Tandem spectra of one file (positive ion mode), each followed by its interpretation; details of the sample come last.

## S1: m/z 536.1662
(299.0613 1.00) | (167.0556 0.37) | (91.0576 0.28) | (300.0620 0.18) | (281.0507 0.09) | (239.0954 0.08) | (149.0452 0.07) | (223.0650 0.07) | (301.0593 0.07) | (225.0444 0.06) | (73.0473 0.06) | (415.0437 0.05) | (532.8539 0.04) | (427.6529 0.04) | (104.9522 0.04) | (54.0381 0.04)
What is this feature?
Likely siloxane background ion. Confidence 0.95. RT 487 s.

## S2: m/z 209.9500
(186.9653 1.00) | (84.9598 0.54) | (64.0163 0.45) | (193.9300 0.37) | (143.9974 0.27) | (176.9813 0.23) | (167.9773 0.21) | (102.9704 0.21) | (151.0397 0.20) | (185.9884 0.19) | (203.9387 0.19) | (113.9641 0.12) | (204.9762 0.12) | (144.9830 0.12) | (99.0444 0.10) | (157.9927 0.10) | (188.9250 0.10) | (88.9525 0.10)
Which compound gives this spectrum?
No confident formula. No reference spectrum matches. RT 477 s.

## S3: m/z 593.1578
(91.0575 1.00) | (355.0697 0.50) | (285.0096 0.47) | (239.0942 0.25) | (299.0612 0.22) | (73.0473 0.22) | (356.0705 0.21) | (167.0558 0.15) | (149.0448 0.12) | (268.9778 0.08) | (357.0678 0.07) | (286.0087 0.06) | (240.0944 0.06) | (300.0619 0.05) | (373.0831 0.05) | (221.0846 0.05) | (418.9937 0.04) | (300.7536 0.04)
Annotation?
Likely siloxane background ion. Confidence 0.95. RT 494 s.

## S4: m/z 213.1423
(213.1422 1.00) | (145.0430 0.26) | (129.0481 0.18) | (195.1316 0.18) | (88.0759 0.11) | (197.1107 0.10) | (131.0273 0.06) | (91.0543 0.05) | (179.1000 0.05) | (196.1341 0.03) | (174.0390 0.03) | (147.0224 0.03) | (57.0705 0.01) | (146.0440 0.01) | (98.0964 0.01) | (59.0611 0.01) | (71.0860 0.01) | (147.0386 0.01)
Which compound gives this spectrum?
Neutral losses: H2O to 195.1316. Small ions: 57.0705 C4H9+. No confident formula. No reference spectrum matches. RT 460 s.

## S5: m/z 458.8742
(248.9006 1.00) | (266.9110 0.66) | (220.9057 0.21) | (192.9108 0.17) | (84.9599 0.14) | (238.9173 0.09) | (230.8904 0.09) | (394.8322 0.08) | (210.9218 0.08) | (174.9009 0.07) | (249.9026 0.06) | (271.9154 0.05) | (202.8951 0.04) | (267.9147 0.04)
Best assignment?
Likely inorganic or metal-containing ion. Confidence 0.80. RT 470 s.

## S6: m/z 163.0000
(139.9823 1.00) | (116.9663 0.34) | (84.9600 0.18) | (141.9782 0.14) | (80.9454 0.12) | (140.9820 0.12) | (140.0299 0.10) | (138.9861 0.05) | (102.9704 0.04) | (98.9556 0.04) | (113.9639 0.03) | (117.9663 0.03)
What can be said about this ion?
Likely inorganic or metal-containing ion. Confidence 0.80. RT 484 s.

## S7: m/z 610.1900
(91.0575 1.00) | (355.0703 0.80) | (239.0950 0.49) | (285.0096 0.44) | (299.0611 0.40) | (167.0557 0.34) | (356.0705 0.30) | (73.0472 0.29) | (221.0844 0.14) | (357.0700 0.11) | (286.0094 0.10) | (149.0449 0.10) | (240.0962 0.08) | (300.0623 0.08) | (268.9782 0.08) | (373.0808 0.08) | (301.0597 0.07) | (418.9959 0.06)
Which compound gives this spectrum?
Likely siloxane background ion. Confidence 0.95. RT 513 s.

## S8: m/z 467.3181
(227.1759 1.00) C12H23N2O2+ | (210.1490 0.75) C12H20NO2+ | (449.3130 0.60) C24H41N4O4+ | (100.1122 0.53) C6H14N+ | (451.3277 0.42) | (354.2393 0.41) C18H32N3O4+ | (209.1649 0.36) C12H21N2O+ | (96.0809 0.34) C6H10N+ | (467.3226 0.32) C24H43N4O5+ (precursor) | (450.3159 0.30) | (89.0599 0.27) | (133.0863 0.24) | (97.0650 0.20) C6H9O+ | (337.2128 0.19) C18H29N2O4+ | (64.9779 0.19) | (80.9481 0.15) | (182.1546 0.15) C11H20NO+ | (90.9766 0.15)
Which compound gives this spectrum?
Likely formula C24H42N4O5 ([M+H]+, ion C24H43N4O5+). Class: Lactams. Confidence 0.82. RT 462 s.

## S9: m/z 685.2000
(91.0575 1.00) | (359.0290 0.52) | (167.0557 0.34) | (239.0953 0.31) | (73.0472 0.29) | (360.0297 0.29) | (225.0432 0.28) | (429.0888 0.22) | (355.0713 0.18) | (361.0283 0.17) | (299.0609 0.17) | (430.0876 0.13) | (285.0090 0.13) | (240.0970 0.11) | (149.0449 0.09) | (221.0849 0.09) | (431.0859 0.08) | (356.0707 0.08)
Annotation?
Likely siloxane background ion. Confidence 0.95. RT 465 s.

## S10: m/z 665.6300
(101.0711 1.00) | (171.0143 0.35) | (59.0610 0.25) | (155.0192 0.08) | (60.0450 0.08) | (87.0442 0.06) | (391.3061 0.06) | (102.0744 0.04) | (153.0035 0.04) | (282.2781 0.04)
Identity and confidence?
Small ions: 101.0711 C4H9N2O+, 87.0442 C4H7O2+, 60.0450 C2H6NO+, 59.0610 C2H7N2+. No confident formula. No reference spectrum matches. RT 461 s.

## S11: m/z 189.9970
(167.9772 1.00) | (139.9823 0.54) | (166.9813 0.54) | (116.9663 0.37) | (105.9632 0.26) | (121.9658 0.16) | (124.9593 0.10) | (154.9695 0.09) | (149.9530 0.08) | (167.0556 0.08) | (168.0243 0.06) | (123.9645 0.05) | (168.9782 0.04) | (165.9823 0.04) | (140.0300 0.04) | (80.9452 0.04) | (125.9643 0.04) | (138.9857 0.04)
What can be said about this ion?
Likely inorganic or metal-containing ion. Confidence 0.80. RT 482 s.

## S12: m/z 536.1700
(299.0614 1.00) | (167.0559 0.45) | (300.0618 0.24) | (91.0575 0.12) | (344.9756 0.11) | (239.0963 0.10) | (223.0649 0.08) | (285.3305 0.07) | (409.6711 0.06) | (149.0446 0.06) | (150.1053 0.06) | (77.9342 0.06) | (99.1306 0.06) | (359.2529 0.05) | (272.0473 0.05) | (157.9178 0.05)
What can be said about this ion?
Likely siloxane background ion. Confidence 0.95. RT 531 s.

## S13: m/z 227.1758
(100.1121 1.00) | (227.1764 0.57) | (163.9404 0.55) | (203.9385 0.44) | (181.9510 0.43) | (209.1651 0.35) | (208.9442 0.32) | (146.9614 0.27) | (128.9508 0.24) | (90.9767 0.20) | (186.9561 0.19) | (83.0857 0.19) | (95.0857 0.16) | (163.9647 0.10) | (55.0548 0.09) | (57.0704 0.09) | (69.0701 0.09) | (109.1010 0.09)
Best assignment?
Ion formula probably C12H23N2O2+. RT 529 s.

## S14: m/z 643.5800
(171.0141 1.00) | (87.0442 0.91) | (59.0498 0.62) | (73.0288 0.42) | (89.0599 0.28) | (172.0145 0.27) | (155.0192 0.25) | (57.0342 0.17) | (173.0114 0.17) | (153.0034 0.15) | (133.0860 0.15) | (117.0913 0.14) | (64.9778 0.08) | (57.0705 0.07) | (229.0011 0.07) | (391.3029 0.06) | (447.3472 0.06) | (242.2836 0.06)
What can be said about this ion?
Small ions: 89.0599 C4H9O2+, 87.0442 C4H7O2+, 73.0288 C3H5O2+, 59.0498 C3H7O+, 57.0705 C4H9+, 57.0342 C3H5O+. Commonly read as 89.0599 (polyethylene glycol unit), though other structures fit. No confident formula. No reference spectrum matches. RT 459 s.

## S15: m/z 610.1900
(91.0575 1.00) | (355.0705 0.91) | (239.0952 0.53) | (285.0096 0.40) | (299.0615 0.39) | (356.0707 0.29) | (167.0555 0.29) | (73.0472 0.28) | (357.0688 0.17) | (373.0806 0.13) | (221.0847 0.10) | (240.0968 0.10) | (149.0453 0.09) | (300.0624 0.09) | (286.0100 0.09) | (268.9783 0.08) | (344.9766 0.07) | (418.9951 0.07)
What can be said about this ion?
Likely siloxane background ion. Confidence 0.95. RT 492 s.

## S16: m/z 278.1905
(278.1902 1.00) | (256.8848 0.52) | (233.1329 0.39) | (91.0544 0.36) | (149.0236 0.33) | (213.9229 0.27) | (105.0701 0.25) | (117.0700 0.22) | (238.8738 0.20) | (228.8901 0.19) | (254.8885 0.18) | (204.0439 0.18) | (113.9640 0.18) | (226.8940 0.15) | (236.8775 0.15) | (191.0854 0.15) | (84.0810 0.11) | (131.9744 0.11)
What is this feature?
Composition C20H24N+; not identified further. Much of the strong signal is not assigned to this ion. RT 470 s.

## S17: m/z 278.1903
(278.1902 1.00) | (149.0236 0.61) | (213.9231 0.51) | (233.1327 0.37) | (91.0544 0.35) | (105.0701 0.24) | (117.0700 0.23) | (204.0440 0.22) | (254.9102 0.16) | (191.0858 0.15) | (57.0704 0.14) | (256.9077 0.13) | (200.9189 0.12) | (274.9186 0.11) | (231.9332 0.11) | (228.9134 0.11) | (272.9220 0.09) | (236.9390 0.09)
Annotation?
Composition C20H24N+; not identified further. RT 501 s.

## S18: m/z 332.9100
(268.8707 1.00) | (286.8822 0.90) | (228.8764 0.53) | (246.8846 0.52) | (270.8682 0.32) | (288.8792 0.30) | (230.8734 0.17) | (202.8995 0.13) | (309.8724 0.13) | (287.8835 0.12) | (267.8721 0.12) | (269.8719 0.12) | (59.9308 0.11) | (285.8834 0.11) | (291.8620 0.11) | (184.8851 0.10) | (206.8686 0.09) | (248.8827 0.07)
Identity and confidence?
Likely inorganic or metal-containing ion. Confidence 0.80. RT 466 s.

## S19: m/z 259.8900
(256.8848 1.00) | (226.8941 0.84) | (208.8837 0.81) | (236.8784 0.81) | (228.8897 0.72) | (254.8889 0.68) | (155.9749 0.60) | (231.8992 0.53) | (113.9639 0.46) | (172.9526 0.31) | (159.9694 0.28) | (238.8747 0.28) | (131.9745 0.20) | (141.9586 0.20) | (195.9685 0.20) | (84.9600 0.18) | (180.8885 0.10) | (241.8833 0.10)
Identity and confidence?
Likely inorganic or metal-containing ion. This scan alone may not settle the call. Confidence 0.68. RT 469 s.

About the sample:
MS platform: Q Exactive
Preparation in this study: Thermo Vanquish UHPLC coupled to Q Exactive, data-dependent acquisition, positive ionisation mode.
Material: standard mix
Run type: standard
Method: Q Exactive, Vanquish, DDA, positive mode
Study: cyclic peptide 94NPD2 - positive mode
